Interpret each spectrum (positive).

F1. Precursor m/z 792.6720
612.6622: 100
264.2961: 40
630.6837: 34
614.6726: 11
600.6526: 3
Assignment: Composition C48H90NO7+; not identified further. This scan alone may not settle the call. tR 23.4 min.

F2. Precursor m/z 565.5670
310.3114: 100 "C20H40NO+"
282.2802: 96 "C18H36NO+"
299.3069: 31 "C18H39N2O+"
327.3382: 30 "C20H43N2O+"
281.2963: 23 "C18H37N2+"
309.3278: 23 "C20H41N2+"
Assignment: Likely N-[2-(hexadecanoylamino)ethyl]octadecanamide, CCCCCCCCCCCCCCCCCC(=O)NCCNC(=O)CCCCCCCCCCCCCCC or a close isomer (C36H72N2O2, [M+H]+). Class: Fatty Acyls. Confidence 0.73. tR 22.5 min.
Structure candidates for C36H72N2O2 [M+H]+, most likely first: N-[2-(hexadecanoylamino)ethyl]octadecanamide, CCCCCCCCCCCCCCCCCC(=O)NCCNC(=O)CCCCCCCCCCCCCCC (73%); something else (27%)

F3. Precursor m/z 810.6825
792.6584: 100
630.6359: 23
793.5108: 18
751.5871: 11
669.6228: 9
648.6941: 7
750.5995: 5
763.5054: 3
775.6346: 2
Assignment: Ion formula probably C48H92NO8+. This scan alone may not settle the call. Much of the strong signal is not assigned to this ion. tR 23.5 min.

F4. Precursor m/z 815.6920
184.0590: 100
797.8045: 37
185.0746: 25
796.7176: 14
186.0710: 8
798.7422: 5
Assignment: Ion formula probably C47H94N2O6P+. What was isolated is the M+2 isotope of that ion. tR 23.1 min.

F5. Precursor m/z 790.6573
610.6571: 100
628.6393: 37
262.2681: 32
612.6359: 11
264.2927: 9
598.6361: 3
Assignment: Composition C48H88NO7+; not identified further. This scan alone may not settle the call. tR 22.4 min.

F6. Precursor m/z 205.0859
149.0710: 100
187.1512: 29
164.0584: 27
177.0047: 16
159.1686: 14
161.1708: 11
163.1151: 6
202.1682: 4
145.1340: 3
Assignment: Ion formula probably C12H13O3+. This scan alone may not settle the call. Much of the strong signal is not assigned to this ion. tR 22.4 min.

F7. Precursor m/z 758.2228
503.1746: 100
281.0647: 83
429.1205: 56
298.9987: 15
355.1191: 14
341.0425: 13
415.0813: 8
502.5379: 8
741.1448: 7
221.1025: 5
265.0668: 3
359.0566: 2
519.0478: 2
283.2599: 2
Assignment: Reads as siloxane background ion. This scan alone may not settle the call. Confidence 0.93. tR 22.7 min.

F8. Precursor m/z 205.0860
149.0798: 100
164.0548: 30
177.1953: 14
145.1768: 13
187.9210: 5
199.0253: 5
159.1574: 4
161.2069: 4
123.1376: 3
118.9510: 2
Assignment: Composition C12H13O3+; not identified further. This scan alone may not settle the call. Much of the strong signal is not assigned to this ion. tR 23.6 min.

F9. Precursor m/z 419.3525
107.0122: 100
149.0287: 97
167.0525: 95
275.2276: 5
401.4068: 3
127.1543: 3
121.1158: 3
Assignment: Ion formula probably C27H47O3+. Much of the strong signal is not assigned to this ion. tR 23.2 min.

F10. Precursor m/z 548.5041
107.0492: 100 "C7H7O+"
149.0601: 65 "C9H9O2+"
297.0076: 13
163.1107: 12
345.1384: 11
264.2684: 8 "C18H34N+"
123.9916: 6
283.2318: 6
225.9921: 6
483.5019: 6
140.8832: 5
Assignment: Likely Irganox 1076, CCCCCCCCCCCCCCCCCCOC(=O)CCc1cc(C(C)(C)C)c(O)c(C(C)(C)C)c1 or a close isomer (C35H62O3, [M+NH4]+). Class: Fatty Acyls. Confidence 0.76. tR 23.0 min.
Structure candidates for C35H62O3 [M+NH4]+, most likely first: Irganox 1076, CCCCCCCCCCCCCCCCCCOC(=O)CCc1cc(C(C)(C)C)c(O)c(C(C)(C)C)c1 (76%); something else (24%)

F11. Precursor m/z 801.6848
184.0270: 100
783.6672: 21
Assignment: Ion formula probably C46H94N2O6P+. tR 23.6 min.

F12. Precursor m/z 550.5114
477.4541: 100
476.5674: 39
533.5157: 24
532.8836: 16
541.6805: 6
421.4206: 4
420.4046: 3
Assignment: Ion formula probably C35H66NO3+. Class: Fatty Acyls. What was isolated is the M+2 isotope of that ion. Confidence 0.88. tR 23.3 min.

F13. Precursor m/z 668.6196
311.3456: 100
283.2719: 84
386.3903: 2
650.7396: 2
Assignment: Ion formula probably C41H82NO5+. This scan alone may not settle the call. Much of the strong signal is not assigned to this ion. tR 23.6 min.

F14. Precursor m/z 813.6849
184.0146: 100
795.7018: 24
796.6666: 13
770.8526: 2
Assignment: Ion formula probably C47H94N2O6P+. Another ion of the same compound would help confirm this. tR 23.3 min.

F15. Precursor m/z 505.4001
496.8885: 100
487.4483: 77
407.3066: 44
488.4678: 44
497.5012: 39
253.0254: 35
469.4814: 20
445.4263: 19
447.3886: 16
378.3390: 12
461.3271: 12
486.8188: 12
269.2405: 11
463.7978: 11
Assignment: Ion formula probably C30H53N2O4+. This scan alone may not settle the call. tR 23.6 min.

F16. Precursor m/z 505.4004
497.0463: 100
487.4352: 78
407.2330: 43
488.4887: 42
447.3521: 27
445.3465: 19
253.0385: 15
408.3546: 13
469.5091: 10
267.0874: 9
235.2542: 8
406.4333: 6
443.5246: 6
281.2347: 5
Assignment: Ion formula probably C30H53N2O4+. This scan alone may not settle the call. tR 22.9 min.

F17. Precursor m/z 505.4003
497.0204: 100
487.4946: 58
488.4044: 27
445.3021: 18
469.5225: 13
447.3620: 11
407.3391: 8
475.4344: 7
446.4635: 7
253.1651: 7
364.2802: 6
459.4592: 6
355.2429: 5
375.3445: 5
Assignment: Ion formula probably C30H53N2O4+. This scan alone may not settle the call. tR 22.2 min.

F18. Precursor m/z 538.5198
282.2807: 100 "C18H36NO+"
300.3030: 35
310.3276: 12
328.2658: 4
Assignment: A weak lead: Cer 34:1;O2, C34H67NO3, [M+H]+. Confidence 0.64. tR 22.1 min.

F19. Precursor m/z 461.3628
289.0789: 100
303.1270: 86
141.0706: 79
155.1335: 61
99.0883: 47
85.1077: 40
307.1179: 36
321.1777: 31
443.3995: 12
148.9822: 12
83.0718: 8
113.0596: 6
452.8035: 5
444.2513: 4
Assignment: Composition C29H49O4+; not identified further. This scan alone may not settle the call. Much of the strong signal is not assigned to this ion. tR 23.0 min.

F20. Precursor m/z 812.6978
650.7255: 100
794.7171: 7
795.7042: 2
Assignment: Ion formula probably C48H94NO8+. tR 23.7 min.

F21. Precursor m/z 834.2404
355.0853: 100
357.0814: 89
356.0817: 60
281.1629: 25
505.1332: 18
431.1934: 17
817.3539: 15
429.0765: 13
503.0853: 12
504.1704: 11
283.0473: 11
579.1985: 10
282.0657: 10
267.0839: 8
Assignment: Reads as siloxane background ion. This scan alone may not settle the call. Confidence 0.93. tR 23.5 min.

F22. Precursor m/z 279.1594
149.0238: 100 "C8H5O3+"
279.1561: 6
Assignment: Likely formula C16H22O4 ([M+H]+, ion C16H23O4+). Class: Benzene and substituted derivatives. Confidence 0.83. tR 22.9 min.
Structure candidates for C16H22O4 [M+H]+, most likely first: Dibutyl phthalate, CCCCOC(=O)c1ccccc1C(=O)OCCCC (34%); Diisobutyl phthalate, CC(C)COC(=O)c1ccccc1C(=O)OCC(C)C (7%); Octyl hydrogen phthalate, CCCCCCCCOC(=O)c1ccccc1C(=O)O (7%); something else (52%)

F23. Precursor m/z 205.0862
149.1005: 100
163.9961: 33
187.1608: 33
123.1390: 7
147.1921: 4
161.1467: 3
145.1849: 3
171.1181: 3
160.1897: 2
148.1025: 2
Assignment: Ion formula probably C12H13O3+. This scan alone may not settle the call. Much of the strong signal is not assigned to this ion. tR 22.8 min.

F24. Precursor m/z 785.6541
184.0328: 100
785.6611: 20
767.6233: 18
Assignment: Ion formula probably C45H90N2O6P+. tR 22.2 min.

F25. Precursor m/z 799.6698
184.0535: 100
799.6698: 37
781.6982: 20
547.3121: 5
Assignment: Ion formula probably C46H92N2O6P+. Confidence 0.51. tR 22.7 min.

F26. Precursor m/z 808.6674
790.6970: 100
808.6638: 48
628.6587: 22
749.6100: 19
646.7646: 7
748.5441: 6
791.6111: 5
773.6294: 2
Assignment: Composition C48H90NO8+; not identified further. This scan alone may not settle the call. tR 22.4 min.

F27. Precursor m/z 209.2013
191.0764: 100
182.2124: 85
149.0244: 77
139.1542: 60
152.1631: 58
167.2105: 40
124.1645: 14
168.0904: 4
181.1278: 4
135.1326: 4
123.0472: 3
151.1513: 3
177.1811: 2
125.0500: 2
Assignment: Composition C13H25N2+; not identified further. This scan alone may not settle the call. tR 23.6 min.

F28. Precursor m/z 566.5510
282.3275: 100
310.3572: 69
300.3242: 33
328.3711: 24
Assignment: Ion formula probably C36H72NO3+. This scan alone may not settle the call. tR 23.3 min.

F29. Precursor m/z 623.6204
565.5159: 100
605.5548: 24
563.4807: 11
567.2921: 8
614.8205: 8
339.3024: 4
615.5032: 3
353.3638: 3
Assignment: Reads as inorganic or metal-containing ion. This scan alone may not settle the call. Confidence 0.78. tR 22.7 min.

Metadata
Mass spectrometer: LTQ Velos ETD
This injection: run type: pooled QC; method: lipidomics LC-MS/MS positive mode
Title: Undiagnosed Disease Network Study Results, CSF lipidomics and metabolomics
